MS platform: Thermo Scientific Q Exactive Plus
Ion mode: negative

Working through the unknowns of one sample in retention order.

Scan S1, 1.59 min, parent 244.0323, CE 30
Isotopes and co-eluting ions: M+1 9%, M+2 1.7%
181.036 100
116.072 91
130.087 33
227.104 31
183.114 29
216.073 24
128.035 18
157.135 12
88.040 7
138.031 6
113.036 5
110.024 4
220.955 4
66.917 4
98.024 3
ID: No annotation.

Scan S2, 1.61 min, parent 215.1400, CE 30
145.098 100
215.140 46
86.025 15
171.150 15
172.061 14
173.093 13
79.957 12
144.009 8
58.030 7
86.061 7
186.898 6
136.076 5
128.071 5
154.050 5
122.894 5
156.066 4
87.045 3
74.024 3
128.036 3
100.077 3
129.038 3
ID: [M-H]- of C10H20N2O3; a weak lead is Lys-C4:0, CCCC(=O)NC(CCCCN)C(=O)O or something close to it. Class: Carboxylic acids and derivatives. The spectrum may be mixed.
Chance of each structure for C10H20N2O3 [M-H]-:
  Lys-C4:0, CCCC(=O)NC(CCCCN)C(=O)O 44%
  C4:0 N-Acyl Lysine, CCCC(=O)NCCCCC(N)C(=O)O 11%
  something else 45%
Fragment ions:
  215.140 = C10H19N2O3- precursor
  173.093 = C7H13N2O3-
  171.150 = C9H19N2O-
  145.098 = C6H13N2O2-
  136.076 = C8H10NO-
  128.071 = C6H10NO2-
  86.061 = C4H8NO-
  86.025 = C3H4NO2-
  58.030 = C2H4NO-

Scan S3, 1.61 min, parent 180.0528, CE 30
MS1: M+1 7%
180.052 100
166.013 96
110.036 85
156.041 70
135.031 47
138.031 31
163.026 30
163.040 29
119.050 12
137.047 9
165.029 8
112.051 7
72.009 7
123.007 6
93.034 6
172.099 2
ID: Ion C6H6N5O2-, likely [M-H]- of C6H7N5O2; structure open.

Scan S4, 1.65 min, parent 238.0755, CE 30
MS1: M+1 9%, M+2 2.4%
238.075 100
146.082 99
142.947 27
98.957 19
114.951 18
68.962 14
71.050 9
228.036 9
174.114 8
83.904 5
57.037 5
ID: Ion formula probably C8H16NO5S-.
Fragment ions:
  238.075 = C8H16NO5S- precursor
  174.114 = C8H16NO3-
  146.082 = C6H12NO3-
  71.050 = C4H7O-

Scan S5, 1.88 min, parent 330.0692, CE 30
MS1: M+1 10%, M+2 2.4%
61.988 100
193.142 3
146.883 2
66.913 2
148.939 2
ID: Unknown.

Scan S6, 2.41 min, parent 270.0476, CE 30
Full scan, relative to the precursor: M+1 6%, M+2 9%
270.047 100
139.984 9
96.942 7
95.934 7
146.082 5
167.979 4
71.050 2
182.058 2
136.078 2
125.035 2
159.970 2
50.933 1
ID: Tentative formulas, best first: C8H16NO5S2- (59% of fragment height). Top candidate: [M-H]- of C8H17NO5S2. Under C8H16NO5S2-: assigned ions: 167.979 C3H6NO3S2-, 146.082 C6H12NO3-, 139.984 C2H6NO2S2-, 96.942 HO2S2-, 71.050 C4H7O-.

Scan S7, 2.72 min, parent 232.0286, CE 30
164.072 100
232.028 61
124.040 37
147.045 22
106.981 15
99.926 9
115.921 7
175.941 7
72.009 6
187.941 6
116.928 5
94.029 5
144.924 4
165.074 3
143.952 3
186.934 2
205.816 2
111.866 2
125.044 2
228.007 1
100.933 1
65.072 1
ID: Ion C8H10NO5S-, likely [M-H]- of C8H11NO5S; structure open. Much of the strong signal is not assigned to this ion. The spectrum may be mixed.

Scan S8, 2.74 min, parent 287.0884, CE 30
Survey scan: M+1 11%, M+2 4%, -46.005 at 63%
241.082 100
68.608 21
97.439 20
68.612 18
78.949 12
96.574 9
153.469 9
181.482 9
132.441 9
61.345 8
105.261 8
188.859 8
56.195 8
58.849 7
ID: The ion is C11H15N2O7-.
Fragment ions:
  241.082 = C10H13N2O5-

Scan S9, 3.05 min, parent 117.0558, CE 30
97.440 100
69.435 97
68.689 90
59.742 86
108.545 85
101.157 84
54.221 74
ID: The ion is C5H9O3-. This scan alone may not settle the call. Much of the strong signal is not assigned to this ion. The spectrum may be mixed.

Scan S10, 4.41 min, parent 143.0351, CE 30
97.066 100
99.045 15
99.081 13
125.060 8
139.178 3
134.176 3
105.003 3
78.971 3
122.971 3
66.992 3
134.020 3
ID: Ion formula probably C6H7O4-. The spectrum may be mixed.

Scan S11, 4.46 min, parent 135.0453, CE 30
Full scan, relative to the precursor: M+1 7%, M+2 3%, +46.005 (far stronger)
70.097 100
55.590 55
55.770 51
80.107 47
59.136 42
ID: The ion is C8H7O2-. This scan alone may not settle the call. Much of the strong signal is not assigned to this ion.

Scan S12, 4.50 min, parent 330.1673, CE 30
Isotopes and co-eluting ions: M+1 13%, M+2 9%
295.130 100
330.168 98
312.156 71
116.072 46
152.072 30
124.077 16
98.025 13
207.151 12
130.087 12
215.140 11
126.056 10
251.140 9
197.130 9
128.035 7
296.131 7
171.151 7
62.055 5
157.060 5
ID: [M-H]- of C14H25N3O6; a weak lead is Asp-Val-Val, CC(C)C(NC(=O)C(NC(=O)C(N)CC(=O)O)C(C)C)C(=O)O or something close to it. Class: Polypeptides.
Chance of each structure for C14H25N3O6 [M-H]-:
  Asp-Val-Val, CC(C)C(NC(=O)C(NC(=O)C(N)CC(=O)O)C(C)C)C(=O)O 53%
  something else 47%
Fragment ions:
  330.168 = C14H24N3O6- precursor
  312.156 = C14H22N3O5-
  295.130 = C14H19N2O5-
  251.140 = C13H19N2O3-
  215.140 = C10H19N2O3-
  207.151 = C12H19N2O-
  197.130 = C10H17N2O2-
  171.151 = C9H19N2O-
  152.072 = C8H10NO2-
  130.087 = C6H12NO2-
  128.035 = C5H6NO3-
  126.056 = C6H8NO2-
  124.077 = C7H10NO-
  116.072 = C5H10NO2-
  98.025 = C4H4NO2-

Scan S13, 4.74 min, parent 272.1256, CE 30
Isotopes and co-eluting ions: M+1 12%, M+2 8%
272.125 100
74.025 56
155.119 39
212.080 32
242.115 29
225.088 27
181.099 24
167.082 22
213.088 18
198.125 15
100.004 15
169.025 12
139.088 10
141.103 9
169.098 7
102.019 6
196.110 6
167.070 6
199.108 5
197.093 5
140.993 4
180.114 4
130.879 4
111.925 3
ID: Ion formula probably C11H18N3O5-.
Fragment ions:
  272.125 = C11H18N3O5- precursor
  242.115 = C10H16N3O4-
  225.088 = C10H13N2O4-
  213.088 = C9H13N2O4-
  212.080 = C9H12N2O4-•
  199.108 = C9H15N2O3-
  198.125 = C9H16N3O2-
  197.093 = C9H13N2O3-
  181.099 = C9H13N2O2-
  180.114 = C9H14N3O-
  169.098 = C8H13N2O2-
  169.025 = C6H5N2O4-
  167.082 = C8H11N2O2-
  155.119 = C8H15N2O-
  141.103 = C7H13N2O-
  139.088 = C7H11N2O-
  102.019 = C3H4NO3-
  100.004 = C3H2NO3-
  74.025 = C2H4NO2-

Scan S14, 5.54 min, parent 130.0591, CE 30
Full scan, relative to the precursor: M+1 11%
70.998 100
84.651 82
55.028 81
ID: Ion formula probably C6H9O3-. The selected precursor is its M+1 isotope peak.

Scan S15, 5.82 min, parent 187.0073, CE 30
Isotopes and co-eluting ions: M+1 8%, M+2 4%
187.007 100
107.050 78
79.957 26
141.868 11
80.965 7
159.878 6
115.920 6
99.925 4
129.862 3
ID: Likely p-Cresol sulfate, Cc1ccc(OS(=O)(=O)O)cc1 (C7H8O4S, [M-H]-). Class: Organic sulfuric acids and derivatives.
Chance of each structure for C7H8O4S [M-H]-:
  p-Cresol sulfate, Cc1ccc(OS(=O)(=O)O)cc1 72%
  o-cresol sulfate, Cc1ccccc1OS(=O)(=O)O 5%
  something else 23%
Fragment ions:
  187.007 = C7H7O4S- precursor
  107.050 = C7H7O-
  80.965 = HO3S-

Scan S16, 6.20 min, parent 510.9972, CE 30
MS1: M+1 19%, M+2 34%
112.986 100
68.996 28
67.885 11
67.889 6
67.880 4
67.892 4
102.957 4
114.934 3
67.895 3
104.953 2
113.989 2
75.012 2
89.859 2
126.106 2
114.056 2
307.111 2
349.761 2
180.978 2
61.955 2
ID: Reads as inorganic or metal-containing ion.
